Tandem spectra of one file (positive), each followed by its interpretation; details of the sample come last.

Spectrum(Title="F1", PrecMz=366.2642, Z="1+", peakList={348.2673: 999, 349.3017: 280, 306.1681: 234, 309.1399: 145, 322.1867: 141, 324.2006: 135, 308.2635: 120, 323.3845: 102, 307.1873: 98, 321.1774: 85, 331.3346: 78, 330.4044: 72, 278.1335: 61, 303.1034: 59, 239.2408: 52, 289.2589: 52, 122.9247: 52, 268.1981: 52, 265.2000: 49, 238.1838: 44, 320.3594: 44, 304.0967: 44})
Best ion formula, uncertain: C21H36NO4+. A better scan would help confirm this. Some main peaks are unassigned, so the spectrum may be mixed. It comes off at 4573 s.

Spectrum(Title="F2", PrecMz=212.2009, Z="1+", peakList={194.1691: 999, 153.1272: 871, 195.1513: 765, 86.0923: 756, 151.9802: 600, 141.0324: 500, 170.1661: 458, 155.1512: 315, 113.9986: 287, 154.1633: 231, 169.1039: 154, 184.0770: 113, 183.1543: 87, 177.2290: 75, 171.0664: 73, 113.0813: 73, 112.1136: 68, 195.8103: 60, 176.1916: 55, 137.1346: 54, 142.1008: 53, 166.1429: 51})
Best ion formula, uncertain: C13H26NO+. Some main peaks are unassigned, so the spectrum may be mixed. It comes off at 4578 s.

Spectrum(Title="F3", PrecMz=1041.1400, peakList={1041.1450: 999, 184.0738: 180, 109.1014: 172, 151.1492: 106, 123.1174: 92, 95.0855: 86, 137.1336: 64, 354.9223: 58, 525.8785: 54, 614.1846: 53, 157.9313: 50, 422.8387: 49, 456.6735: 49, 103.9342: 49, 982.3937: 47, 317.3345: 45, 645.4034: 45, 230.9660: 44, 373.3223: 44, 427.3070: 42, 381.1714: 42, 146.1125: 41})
Small ions: 151.1492 C11H19+, 123.1174 C9H15+, 109.1014 C8H13+. It comes off at 4596 s.

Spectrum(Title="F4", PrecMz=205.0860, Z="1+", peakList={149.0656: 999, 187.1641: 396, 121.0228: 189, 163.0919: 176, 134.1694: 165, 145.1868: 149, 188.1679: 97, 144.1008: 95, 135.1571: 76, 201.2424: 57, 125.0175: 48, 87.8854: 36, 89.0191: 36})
Best ion formula, uncertain: C12H13O3+. A better scan would help confirm this. Some main peaks are unassigned, so the spectrum may be mixed. It comes off at 4606 s.

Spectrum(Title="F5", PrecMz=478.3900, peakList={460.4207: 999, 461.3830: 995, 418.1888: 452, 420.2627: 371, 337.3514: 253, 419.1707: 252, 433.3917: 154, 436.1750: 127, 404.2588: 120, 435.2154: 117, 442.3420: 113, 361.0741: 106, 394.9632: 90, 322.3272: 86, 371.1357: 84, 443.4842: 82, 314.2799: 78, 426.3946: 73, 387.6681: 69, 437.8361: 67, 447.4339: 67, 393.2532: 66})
Best ion formula, uncertain: C29H52NO4+. Some main peaks are unassigned, so the spectrum may be mixed. It comes off at 4608 s.

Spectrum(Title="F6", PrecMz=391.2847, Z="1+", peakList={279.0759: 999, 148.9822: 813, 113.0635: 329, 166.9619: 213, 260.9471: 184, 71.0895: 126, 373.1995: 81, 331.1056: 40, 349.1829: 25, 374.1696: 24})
Best ion formula, uncertain: C24H39O4+. A better scan would help confirm this. Some main peaks are unassigned, so the spectrum may be mixed. It comes off at 4632 s.

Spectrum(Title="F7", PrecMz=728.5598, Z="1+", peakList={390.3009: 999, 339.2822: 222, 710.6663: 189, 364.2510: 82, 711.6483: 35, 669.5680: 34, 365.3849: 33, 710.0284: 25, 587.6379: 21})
Fragments: 390.3009 C24H40NO3+, 364.2510 C21H34NO4+. Probably PE O-36:3, C41H78NO7P, as [M+H]+. It comes off at 4659 s.

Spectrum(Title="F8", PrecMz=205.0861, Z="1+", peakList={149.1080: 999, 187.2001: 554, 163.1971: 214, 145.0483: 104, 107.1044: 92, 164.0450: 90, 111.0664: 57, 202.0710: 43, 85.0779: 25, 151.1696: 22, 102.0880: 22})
Small ions: 111.0664 C4H7N4+. It comes off at 4667 s.

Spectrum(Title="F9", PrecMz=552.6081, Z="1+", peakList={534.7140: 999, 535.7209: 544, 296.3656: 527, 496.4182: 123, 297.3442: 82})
Reads as inorganic or metal-containing ion. It comes off at 4669 s.

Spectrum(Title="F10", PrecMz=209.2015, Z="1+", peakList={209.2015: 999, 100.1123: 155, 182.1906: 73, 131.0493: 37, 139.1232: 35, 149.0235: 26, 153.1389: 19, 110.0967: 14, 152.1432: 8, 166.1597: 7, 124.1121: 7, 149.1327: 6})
Likely formula C13H24N2 ([M+H]+, ion C13H25N2+). It comes off at 4698 s.

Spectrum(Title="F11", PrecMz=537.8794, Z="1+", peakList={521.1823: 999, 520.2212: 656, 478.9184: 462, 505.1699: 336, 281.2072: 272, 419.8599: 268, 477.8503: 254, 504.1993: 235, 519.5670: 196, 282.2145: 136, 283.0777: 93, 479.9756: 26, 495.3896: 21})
Reads as inorganic or metal-containing ion. A better scan would help confirm this. It comes off at 4702 s.

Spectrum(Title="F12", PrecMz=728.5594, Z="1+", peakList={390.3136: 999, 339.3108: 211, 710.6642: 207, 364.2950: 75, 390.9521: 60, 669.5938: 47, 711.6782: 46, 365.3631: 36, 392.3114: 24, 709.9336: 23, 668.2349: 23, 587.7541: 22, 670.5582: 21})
Best ion formula, uncertain: C41H79NO7P+. A better scan would help confirm this. It comes off at 4720 s.

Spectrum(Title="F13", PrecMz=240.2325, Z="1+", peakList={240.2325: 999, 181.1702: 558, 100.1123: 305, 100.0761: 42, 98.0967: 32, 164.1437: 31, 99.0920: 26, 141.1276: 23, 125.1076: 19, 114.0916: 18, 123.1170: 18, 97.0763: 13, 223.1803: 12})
Assigned ions: 100.1123 C6H14N+, 100.0761 C5H10NO+, 98.0967 C6H12N+. Best ion formula, uncertain: C15H30NO+. It comes off at 4725 s.

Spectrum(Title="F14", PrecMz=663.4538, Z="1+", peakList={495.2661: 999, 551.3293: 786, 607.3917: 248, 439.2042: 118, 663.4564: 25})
[M+H]+ of C42H63O4P, probably Tris(2,4-di-tert-butylphenyl)phosphate, CC(C)(C)c1ccc(OP(=O)(Oc2ccc(C(C)(C)C)cc2C(C)(C)C)Oc2ccc(C(C)(C)C)cc2C(C)(C)C)c(C(C)(C)C)c1. Likely class: Organic phosphoric acids and derivatives. It comes off at 4733 s.
Structure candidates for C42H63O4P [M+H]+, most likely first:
Tris(2,4-di-tert-butylphenyl)phosphate, CC(C)(C)c1ccc(OP(=O)(Oc2ccc(C(C)(C)C)cc2C(C)(C)C)Oc2ccc(C(C)(C)C)cc2C(C)(C)C)c(C(C)(C)C)c1: 80%
tris(3,5-ditert-butylphenyl) phosphate, CC(C)(C)c1cc(OP(=O)(Oc2cc(C(C)(C)C)cc(C(C)(C)C)c2)Oc2cc(C(C)(C)C)cc(C(C)(C)C)c2)cc(C(C)(C)C)c1: 4%
not listed: 16%

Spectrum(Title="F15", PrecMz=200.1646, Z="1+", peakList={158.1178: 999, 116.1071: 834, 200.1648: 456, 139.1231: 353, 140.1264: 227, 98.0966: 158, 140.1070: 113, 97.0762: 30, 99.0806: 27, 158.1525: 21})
Main product ions: 158.1178 C8H16NO2+, 116.1071 C6H14NO+, 98.0966 C6H12N+. Likely formula C11H21NO2 ([M+H]+, ion C11H22NO2+). It comes off at 4735 s.

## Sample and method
Sample origin: Homo sapiens
Acquired on: LTQ Orbitrap Velos
Time: 0 h
Method: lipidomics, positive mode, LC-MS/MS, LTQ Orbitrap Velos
Extract: MPLEx chloroform/methanol, lipid phase
Material: primary human airway epithelial cells
Treatment: mock infection
Project: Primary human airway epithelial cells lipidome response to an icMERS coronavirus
